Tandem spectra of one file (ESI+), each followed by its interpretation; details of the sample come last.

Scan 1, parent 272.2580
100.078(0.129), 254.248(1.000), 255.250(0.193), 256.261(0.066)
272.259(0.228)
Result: Ion C16H34NO2+, likely [M+H]+ of C16H33NO2; structure open. Observed at 5.0 min.
Structure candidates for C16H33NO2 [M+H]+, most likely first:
- CCCCCCCCCCCCN1CCOC(O)C1 (in silico) (0.11)
- other (0.89)
Peak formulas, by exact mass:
- 272.259 C16H34NO2+ precursor
- 254.248 C16H32NO+ loss of H2O

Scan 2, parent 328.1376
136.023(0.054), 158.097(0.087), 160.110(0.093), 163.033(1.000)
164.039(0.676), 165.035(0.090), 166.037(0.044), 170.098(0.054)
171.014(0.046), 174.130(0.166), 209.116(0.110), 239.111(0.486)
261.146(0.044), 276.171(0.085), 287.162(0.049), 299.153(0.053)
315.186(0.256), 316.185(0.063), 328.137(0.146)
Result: Small ions: 170.098 C12H12N+, 158.097 C11H12N+. Observed at 5.0 min.

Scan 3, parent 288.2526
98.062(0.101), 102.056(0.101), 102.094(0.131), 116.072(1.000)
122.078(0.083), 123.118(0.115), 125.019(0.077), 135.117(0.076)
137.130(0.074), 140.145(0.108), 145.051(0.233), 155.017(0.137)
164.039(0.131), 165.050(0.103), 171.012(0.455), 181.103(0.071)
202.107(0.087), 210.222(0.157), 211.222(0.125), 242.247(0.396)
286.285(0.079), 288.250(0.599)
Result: Neutral losses: CH2O2 to 242.247. Small ions: 102.056 C4H8NO2+. Observed at 5.0 min.

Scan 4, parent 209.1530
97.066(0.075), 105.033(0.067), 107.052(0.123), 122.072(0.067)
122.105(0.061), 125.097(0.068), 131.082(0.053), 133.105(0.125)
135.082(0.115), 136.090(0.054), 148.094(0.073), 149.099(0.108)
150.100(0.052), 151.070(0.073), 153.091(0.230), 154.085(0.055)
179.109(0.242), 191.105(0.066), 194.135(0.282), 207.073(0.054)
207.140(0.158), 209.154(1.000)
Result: Ion formula probably C13H21O2+. Observed at 5.0 min.

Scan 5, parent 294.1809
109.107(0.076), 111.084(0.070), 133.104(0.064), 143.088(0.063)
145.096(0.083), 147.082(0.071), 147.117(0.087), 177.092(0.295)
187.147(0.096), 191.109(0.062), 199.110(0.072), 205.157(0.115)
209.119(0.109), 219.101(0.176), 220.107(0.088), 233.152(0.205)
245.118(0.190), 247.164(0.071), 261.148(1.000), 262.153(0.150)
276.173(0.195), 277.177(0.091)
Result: Ranked ion formulas (unconfirmed): C15H24N3O3+ (score 0.79, explains 49%). The first would be C15H23N3O3 as [M+H]+. Assuming C15H24N3O3+: main product ions: 209.119 C12H17O3+, 177.092 C11H13O2+, 147.117 C11H15+. Observed at 5.1 min.

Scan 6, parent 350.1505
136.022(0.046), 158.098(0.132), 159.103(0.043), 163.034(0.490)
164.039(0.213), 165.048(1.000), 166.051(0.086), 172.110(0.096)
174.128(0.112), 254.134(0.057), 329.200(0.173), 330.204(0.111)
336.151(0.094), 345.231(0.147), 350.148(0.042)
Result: Small ions: 174.128 C12H16N+, 158.098 C11H12N+. Observed at 5.1 min.

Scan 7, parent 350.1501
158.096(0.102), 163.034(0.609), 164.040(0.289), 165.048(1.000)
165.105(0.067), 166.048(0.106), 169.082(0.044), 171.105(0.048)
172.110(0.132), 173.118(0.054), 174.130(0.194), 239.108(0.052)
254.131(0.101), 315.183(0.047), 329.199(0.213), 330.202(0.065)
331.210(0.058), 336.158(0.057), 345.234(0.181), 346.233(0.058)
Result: Small ions: 173.118 C9H17O3+, 158.096 C11H12N+. Observed at 5.1 min.

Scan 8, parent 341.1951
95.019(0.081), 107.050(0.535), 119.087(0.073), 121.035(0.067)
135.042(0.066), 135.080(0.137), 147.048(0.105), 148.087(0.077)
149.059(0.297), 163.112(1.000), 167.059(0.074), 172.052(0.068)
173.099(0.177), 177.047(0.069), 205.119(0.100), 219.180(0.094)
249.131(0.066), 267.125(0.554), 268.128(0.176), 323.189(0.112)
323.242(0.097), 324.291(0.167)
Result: Small ions: 148.087 C8H10N3+, 107.050 C7H7O+. Observed at 5.1 min.

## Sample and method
Instrument: maXis
Run details: method: C18 reverse phase, ESI positive, maXis Q-TOF; run type: blank
Data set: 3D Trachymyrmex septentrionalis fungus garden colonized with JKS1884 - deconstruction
